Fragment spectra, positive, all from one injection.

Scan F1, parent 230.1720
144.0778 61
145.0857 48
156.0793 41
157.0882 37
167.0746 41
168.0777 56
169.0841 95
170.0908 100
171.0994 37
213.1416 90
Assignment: Neutral losses: C3H9N to 171.0994. RT = 14.2 min

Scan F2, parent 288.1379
194.0575 4
202.0823 4
203.0806 3
230.0990 6
258.1012 5
259.0999 16 C18H13NO+•
260.1075 7 C18H14NO+ (C2H4 lost)
260.1340 4
272.1071 29 C19H14NO+ (CH4 lost)
288.1380 100
Assignment: Ion C20H18NO+, likely [M+H]+ of C20H17NO; structure open. RT = 14.2 min

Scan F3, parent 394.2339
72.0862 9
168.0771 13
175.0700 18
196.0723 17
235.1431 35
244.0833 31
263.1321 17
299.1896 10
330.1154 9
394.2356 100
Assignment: Unassigned. RT = 14.2 min

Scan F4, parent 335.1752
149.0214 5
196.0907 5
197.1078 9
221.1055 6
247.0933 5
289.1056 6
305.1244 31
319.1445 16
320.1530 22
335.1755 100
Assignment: Ion C21H23N2O2+, likely [M+H]+ of C21H22N2O2; structure open. RT = 14.2 min

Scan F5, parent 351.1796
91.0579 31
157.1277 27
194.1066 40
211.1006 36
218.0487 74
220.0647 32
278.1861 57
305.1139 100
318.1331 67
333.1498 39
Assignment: Not annotated. RT = 14.2 min

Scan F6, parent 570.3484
128.0711 60 C6H10NO2+
213.1186 17 C5H17N4O5+
219.1540 17
241.1543 38 C12H21N2O3+
269.1513 37 C13H21N2O4+
340.1808 100 C11H26N5O7+
342.1679 20
453.2677 39
455.2605 30 C22H37N3O7+•
552.3448 33
Assignment: Tentative composition C27H48N5O8+. RT = 14.2 min

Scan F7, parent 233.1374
55.0582 38
56.9673 25
67.0550 53 C5H7+ (C6H14O5 lost)
69.0730 18
77.0416 14
81.0339 22 C5H5O+ (C6H16O4 lost)
81.0699 100 C6H9+ (C5H12O5 lost)
90.0399 21
131.0791 25
200.0870 31
Assignment: Tentative composition C11H21O5+. RT = 14.2 min

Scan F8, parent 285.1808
55.0543 10 C4H7+
70.0658 77 C4H8N+
72.0803 29 C4H10N+
114.0920 18 C6H12NO+ (C8H13NO3 lost)
115.0524 12
140.0710 8 C7H10NO2+ (C7H15NO2 lost)
144.1013 100 C7H14NO2+ (C7H11NO2 lost)
185.0637 19
213.1289 8
267.1651 17
Assignment: [M+H]+ of C14H24N2O4; a weak lead is CCOC(=O)C1CCCN1C(=O)C(NC(C)=O)C(C)C or something close to it. Likely class: Carboxylic acids and derivatives. RT = 14.2 min.
Ranked candidates for C14H24N2O4 [M+H]+: CCOC(=O)C1CCCN1C(=O)C(NC(C)=O)C(C)C, p=0.52; none of these, p=0.48

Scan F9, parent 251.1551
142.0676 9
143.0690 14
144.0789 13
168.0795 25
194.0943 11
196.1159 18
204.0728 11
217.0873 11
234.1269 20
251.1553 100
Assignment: Not annotated. RT = 14.3 min

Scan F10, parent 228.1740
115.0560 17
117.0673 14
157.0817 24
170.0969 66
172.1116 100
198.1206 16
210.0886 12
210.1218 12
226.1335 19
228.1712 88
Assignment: Neutral losses: C4H8 to 172.1116. Fragments with one fitting formula: 170.0969 C12H12N+. RT = 14.3 min

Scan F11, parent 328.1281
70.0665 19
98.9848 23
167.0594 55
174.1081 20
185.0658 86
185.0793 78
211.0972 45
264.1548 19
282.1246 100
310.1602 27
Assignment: Neutral losses: CH2O2 to 282.1246. RT = 14.3 min

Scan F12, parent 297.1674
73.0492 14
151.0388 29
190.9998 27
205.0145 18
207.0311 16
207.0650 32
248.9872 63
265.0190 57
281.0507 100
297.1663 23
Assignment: Likely siloxane background ion. RT = 14.3 min

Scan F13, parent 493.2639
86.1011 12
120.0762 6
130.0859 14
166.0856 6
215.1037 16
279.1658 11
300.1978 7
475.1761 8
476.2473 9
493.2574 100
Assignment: Not annotated. RT = 14.3 min

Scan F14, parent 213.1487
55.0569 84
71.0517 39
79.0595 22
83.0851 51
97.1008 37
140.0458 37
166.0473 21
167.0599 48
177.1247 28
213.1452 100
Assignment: Fragments with one fitting formula: 97.1008 C7H13+, 83.0851 C6H11+. RT = 14.3 min

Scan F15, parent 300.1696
103.0522 6
115.0543 4 C9H7+ (C8H15N3O2 lost)
116.0685 6
130.0658 100 C9H8N+ (C8H14N2O2 lost)
153.0756 5
170.0612 6 C11H8NO+ (C6H14N2O lost)
200.1139 11
254.1471 14
284.0372 5
Assignment: Ion C17H22N3O2+, likely [M+H]+ of C17H21N3O2; structure open. RT = 14.3 min

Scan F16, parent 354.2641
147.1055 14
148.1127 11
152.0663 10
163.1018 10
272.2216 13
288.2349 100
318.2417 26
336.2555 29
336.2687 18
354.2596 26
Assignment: Ion C20H36NO4+, likely [M+H]+ of C20H35NO4; structure open. RT = 14.3 min

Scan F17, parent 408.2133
120.0813 100 C8H10N+
128.1041 32
156.0981 16
182.0675 18 C5H12NO6+
253.1190 49 C12H17N2O4+ (C8H13NO2 lost)
262.1047 18 C9H16N3O6+ (C11H14 lost)
362.1395 29
364.1916 29
390.1951 35
408.2141 80 precursor
Assignment: Tentative composition C20H30N3O6+. RT = 14.3 min.
Ranked candidates for C20H29N3O6 [M+H]+: CCC(C)C(NC(C)=O)C(=O)NC(Cc1ccccc1)C(=O)NC(CO)C(=O)O (in silico), p=0.05; Phe-Leu-Glu, CC(C)CC(NC(=O)C(N)Cc1ccccc1)C(=O)NC(CCC(=O)O)C(=O)O, p=0.05; none of these, p=0.90

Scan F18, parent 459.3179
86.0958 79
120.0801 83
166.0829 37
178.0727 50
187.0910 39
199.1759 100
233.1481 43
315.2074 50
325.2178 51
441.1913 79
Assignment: Tentative composition C22H43N4O6+. This spectrum alone may not be enough to confirm it. RT = 14.3 min

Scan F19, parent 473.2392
70.0669 46
120.0807 21 C8H10N+
183.1478 34
213.1169 30
215.1366 65
229.1453 31
245.1268 30
245.1787 22 C16H23NO+•
263.1374 100
455.1688 31
Assignment: Tentative composition C24H33N4O6+. RT = 14.3 min

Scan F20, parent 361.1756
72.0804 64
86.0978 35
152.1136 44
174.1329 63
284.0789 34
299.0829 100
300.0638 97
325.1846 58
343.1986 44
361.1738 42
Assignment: Fragments with one fitting formula: 72.0804 C4H10N+. RT = 14.4 min

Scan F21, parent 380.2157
168.0609 7 C3H10N3O5+
221.1314 9
222.1181 5
267.1310 42 C11H20N2NaO4+ (C6H11NO lost)
288.1909 4
302.1233 4
345.1374 5
362.2225 4
362.2433 4
380.2173 100 precursor
Assignment: Ion C17H31N3NaO5+, likely [M+Na]+ of C17H31N3O5; structure open. Another ion of the same compound would help confirm this. RT = 14.4 min

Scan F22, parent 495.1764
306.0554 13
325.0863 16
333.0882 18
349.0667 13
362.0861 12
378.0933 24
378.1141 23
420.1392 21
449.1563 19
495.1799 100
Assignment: No annotation. RT = 14.4 min

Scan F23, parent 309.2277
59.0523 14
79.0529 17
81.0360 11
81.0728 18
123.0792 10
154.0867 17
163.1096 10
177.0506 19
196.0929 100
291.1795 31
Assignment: Unknown. RT = 14.5 min

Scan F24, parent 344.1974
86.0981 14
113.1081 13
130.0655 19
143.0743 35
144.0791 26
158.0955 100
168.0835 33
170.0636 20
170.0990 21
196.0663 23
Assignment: Fragments with one fitting formula: 130.0655 C9H8N+, 113.1081 C6H13N2+. Commonly read as 130.0655 (indole methylene), though other structures fit. RT = 14.5 min

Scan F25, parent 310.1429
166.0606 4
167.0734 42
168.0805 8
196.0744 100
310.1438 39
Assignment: Candidate ion formulas, none certain: C11H24N3O5S+ (score 0.12, explains 83%). RT = 14.5 min

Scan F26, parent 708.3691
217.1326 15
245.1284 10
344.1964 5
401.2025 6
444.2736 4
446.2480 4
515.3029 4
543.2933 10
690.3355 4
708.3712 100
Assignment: No confident match or formula. RT = 14.5 min

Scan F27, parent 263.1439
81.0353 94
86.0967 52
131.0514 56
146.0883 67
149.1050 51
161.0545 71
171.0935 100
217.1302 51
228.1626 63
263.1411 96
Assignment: Fragments with one fitting formula: 86.0967 C5H12N+. Commonly read as 86.0967 (leucine or isoleucine immonium), though other structures fit. RT = 14.6 min

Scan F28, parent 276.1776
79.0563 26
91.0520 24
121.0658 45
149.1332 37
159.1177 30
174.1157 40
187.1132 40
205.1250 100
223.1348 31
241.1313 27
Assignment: Fragments with one fitting formula: 159.1177 C12H15+, 149.1332 C11H17+. RT = 14.6 min

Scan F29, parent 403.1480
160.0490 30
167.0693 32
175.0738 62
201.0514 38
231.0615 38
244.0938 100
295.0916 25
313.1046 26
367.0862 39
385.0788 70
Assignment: Not annotated. RT = 14.6 min

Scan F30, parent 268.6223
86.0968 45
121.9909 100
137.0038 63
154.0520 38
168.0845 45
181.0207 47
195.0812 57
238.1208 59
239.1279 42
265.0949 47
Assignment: No annotation. RT = 14.6 min

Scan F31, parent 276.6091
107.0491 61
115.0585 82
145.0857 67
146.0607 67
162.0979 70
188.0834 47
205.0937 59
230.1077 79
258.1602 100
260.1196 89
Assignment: No annotation. RT = 14.6 min

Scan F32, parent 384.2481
70.0672 45
112.0738 58
140.0703 100 C7H10NO2+
225.1585 28
253.1553 14 C13H21N2O3+ (C6H13NO2 lost)
254.1162 15 C13H18O5+•
338.1324 17
338.1570 15
338.2061 56 C17H28N3O4+ (C2H6O lost)
384.2439 14
Assignment: Ion C19H34N3O5+, likely [M+H]+ of C19H33N3O5; structure open. RT = 14.7 min.
Ranked candidates for C19H33N3O5 [M+H]+: CCC(C)C(NC(=O)C(NC(=O)C1CCCN1C(C)=O)C(C)CC)C(=O)O (in silico), p=0.05; CCC(C)C(NC(=O)C(CC(C)C)NC(=O)C1CCCN1C(C)=O)C(=O)O (in silico), p=0.04; CC(=O)N1CCCC1C(=O)NC(CC(C)C)C(=O)NC(CC(C)C)C(=O)O (in silico), p=0.03; none of these, p=0.88

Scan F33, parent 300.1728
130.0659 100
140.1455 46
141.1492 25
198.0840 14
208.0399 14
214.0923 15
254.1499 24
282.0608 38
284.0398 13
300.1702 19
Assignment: Fragments with one fitting formula: 130.0659 C9H8N+. Commonly read as 130.0659 (indole methylene), though other structures fit. RT = 14.7 min

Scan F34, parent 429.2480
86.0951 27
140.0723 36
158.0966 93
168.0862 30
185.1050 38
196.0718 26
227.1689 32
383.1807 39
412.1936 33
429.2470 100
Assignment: Fragments with one fitting formula: 158.0966 C11H12N+. RT = 14.7 min

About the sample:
Source given for the study: vinegar
MS platform: Agilent 5977B,  TripleTOF5600
Material: commercial vinegar
Title: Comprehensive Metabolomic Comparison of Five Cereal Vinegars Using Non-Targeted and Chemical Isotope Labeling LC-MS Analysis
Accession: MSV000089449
